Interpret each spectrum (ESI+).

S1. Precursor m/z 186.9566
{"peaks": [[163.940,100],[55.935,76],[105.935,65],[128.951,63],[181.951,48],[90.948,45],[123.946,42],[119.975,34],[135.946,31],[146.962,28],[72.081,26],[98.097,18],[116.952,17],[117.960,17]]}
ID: Reads as inorganic or metal-containing ion. It comes off at 0.1 min.

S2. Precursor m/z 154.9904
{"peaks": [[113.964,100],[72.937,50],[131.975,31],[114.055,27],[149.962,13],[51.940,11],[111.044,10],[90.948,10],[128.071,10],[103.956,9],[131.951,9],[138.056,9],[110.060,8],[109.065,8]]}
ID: Probably not a sample metabolite as such: iron adduct ion, FeC4H7N2O+. It comes off at 0.1 min.

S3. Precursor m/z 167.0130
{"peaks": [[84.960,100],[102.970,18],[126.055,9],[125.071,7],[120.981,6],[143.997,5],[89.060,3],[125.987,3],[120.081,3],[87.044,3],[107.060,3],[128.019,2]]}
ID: Reads as inorganic or metal-containing ion. It comes off at 0.1 min.

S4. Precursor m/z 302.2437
{"peaks": [[243.170,100,"C12H23N2O3+ (C3H9N lost)"],[84.081,16,"C5H10N+"],[244.174,13],[257.113,11],[105.037,9],[147.113,7,"C6H15N2O2+"],[302.244,6,"C15H32N3O3+ (precursor)"],[239.139,6],[130.087,5,"C6H12NO2+"],[70.065,4,"C4H8N+"],[184.097,4],[177.025,4],[194.082,3],[60.081,3]]}
ID: Ion formula probably C15H32N3O3+. It comes off at 0.2 min.

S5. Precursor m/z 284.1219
{"peaks": [[164.930,100],[284.122,93,"C10H19N3NaO5+ (precursor)"],[169.095,77,"C6H14N2NaO2+"],[189.087,62,"C7H13N2O4+ (C3H6NNaO lost)"],[70.065,61,"C4H8N+"],[156.027,57,"C4H7NNaO4+"],[110.071,55,"C5H8N3+"],[152.032,55,"C5H7NNaO3+"],[169.059,40,"C5H10N2NaO3+"],[170.043,39,"C5H9NNaO4+"],[239.100,39,"C9H16N2NaO4+ (CH3NO lost)"],[156.077,30,"C6H10N3O2+"],[80.948,27],[84.081,27,"C5H10N+"]]}
ID: Ion C10H19N3NaO5+, likely [M+Na]+ of C10H19N3O5; structure open. Another ion of the same compound would help confirm this. It comes off at 0.2 min.

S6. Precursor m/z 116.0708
{"peaks": [[70.065,100,"C4H8N+ (CH2O2 lost)"],[116.071,29,"C5H10NO2+ (precursor)"],[72.081,11,"C4H10N+ (CO2 lost)"],[71.069,5]]}
ID: [M+H]+ of C5H9NO2; a weak lead is Proline, O=C(O)C1CCCN1 or something close to it. Likely class: Carboxylic acids and derivatives. It comes off at 0.2 min.
Ranked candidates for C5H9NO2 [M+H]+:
  Proline, O=C(O)C1CCCN1, p=0.44
  other, p=0.56

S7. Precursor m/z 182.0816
{"peaks": [[136.076,100,"C8H10NO+ (CH2O2 lost)"],[113.964,75],[165.055,43,"C9H9O3+ (NH3 lost)"],[123.044,34,"C7H7O2+ (C2H5NO lost)"],[96.044,23,"C5H6NO+ (C4H6O2 lost)"],[119.049,22,"C8H7O+ (CH5NO2 lost)"],[131.975,21],[147.044,20,"C9H7O2+ (H2O + NH3 lost)"],[182.082,19,"C9H12NO3+ (precursor)"],[87.044,19,"C4H7O2+ (C5H5NO lost)"],[137.046,18],[141.959,14],[159.969,12],[104.107,11]]}
ID: Tentatively Tyrosine, NC(Cc1ccc(O)cc1)C(=O)O (C9H11NO3, [M+H]+). It comes off at 0.3 min.
Ranked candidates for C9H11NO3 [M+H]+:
  Tyrosine, NC(Cc1ccc(O)cc1)C(=O)O, p=0.67
  other, p=0.33

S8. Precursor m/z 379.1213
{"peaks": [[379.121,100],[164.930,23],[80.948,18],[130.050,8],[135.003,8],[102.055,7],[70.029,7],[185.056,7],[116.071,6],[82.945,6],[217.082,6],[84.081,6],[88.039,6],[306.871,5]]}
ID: Fragments with one fitting formula: 130.050 C5H8NO3+, 116.071 C5H10NO2+, 102.055 C4H8NO2+, 88.039 C3H6NO2+, 84.081 C5H10N+, 70.029 C3H4NO+. It comes off at 0.3 min.

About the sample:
Sample origin: Mus musculus
MS platform: Q Exactive
Preparation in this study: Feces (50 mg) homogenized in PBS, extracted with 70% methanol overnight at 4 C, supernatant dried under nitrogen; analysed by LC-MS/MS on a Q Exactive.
Treatment: mono-colonized with Lactobacillus acidophilus
Material: feces
Data set: Mono-Colonized GF Reporter Mice
Keywords: Germ-free, Mouse
